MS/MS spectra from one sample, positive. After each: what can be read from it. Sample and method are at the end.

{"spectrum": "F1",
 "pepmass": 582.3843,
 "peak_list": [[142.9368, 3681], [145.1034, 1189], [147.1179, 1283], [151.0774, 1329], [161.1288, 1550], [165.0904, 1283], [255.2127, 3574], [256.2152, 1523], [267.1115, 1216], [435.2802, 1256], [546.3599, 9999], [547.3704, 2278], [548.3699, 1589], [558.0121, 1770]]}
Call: Tentative composition C32H56NO6S+. Estimated probability 0.67. RT = 6.0 min.
Possible structures for C32H55NO6S [M+H]+ (probability): CCC1C(O)C2C3CCC(C(C)CCCOC(=O)NS(=O)(=O)C4CCCC4)C3(C)CCC2C2(C)CCC(O)CC12: 5% | CC(CCC(=O)N(CCS(=O)(=O)O)C1CCCCC1)C1CCC2C3C(O)CC4CC(O)CCC4(C)C3CCC12C: 4% | CCC1C(O)C2C3CCC(C(C)CCCC(=O)CS(=O)(=O)N4CCOCC4)C3(C)CCC2C2(C)CCC(O)CC12: 3% | other: 88%
Assigned peaks: m/z 547.3704 C32H53NO4S+• | m/z 546.3599 C32H52NO4S+ loss of 2 H2O | m/z 435.2802 C25H41NO3S+• | m/z 267.1115 C13H17NO5+• | m/z 165.0904 C10H13O2+ | m/z 147.1179 C11H15+

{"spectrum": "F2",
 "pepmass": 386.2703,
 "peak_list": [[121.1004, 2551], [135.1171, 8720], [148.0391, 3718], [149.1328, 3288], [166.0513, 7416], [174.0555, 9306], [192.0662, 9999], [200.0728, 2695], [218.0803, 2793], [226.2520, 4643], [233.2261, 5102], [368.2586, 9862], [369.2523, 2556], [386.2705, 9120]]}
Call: Neutral losses: H2O to 368.2586. By mass alone: 149.1328 C11H17+, 135.1171 C10H15+. No confident formula. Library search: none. RT = 6.2 min

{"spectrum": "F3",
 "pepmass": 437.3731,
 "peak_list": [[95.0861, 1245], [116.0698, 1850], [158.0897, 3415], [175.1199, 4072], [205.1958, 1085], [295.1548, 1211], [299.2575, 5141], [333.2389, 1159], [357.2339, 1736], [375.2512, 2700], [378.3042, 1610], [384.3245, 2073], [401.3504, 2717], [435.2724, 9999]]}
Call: Neutral losses: 2 H2O to 401.3504. By mass alone: 95.0861 C7H11+. No confident formula. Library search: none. RT = 6.4 min

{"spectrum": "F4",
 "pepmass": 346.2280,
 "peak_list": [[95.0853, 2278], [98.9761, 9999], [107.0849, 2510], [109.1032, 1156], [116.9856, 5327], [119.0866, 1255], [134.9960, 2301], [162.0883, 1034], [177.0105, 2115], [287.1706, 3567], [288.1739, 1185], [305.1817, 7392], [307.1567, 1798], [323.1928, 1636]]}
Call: By mass alone: 107.0849 C8H11+, 95.0853 C7H11+. No confident formula. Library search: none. RT = 6.9 min

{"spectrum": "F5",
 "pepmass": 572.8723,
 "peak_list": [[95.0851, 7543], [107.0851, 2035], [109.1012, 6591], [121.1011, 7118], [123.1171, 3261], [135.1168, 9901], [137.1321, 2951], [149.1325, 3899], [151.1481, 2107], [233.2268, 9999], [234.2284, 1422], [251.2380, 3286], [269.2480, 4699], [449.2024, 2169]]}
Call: By mass alone: 151.1481 C11H19+, 149.1325 C11H17+, 137.1321 C10H17+, 135.1168 C10H15+, 123.1171 C9H15+, 121.1011 C9H13+, 109.1012 C8H13+, 107.0851 C8H11+, 95.0851 C7H11+. No confident formula. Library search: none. RT = 7.0 min

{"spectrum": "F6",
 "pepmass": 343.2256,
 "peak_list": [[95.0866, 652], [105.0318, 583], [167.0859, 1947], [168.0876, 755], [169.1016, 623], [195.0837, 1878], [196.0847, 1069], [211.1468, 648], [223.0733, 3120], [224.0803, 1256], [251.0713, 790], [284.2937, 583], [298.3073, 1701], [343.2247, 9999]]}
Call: By mass alone: 169.1016 C13H13+. No confident formula. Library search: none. RT = 7.0 min

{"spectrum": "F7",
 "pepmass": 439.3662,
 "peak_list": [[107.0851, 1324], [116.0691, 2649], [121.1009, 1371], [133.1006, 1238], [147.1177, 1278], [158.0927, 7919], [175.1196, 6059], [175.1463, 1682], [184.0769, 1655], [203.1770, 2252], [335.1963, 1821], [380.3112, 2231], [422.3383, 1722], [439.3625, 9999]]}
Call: Likely the lipid FA 18:1 amide of arginine (C24H46N4O3, [M+H]+). Estimated probability 0.76. RT = 7.2 min.
Assigned peaks: m/z 439.3625 C24H47N4O3+ precursor | m/z 422.3383 C24H44N3O3+ loss of NH3 | m/z 175.1196 C6H15N4O2+ | m/z 158.0927 C6H12N3O2+ | m/z 147.1177 C11H15+ | m/z 133.1006 C10H13+ | m/z 121.1009 C9H13+ | m/z 107.0851 C8H11+

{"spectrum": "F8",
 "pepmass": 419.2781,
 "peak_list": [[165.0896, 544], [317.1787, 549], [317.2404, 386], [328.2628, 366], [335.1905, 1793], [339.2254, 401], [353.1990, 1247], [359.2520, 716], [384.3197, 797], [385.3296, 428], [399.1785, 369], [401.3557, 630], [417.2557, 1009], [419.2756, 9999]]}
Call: No confident formula. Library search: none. RT = 7.2 min

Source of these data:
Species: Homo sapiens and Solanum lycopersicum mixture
Instrument: maXis
Study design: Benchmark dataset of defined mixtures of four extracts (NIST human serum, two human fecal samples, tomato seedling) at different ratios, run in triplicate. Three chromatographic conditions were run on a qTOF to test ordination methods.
Sample: extract: 70/30 methanol/water, SPE Oasis HLB; material: mixture of human serum (NIST SRM 1950), human fecal extracts and tomato seedling extract; serum percent: 0
Data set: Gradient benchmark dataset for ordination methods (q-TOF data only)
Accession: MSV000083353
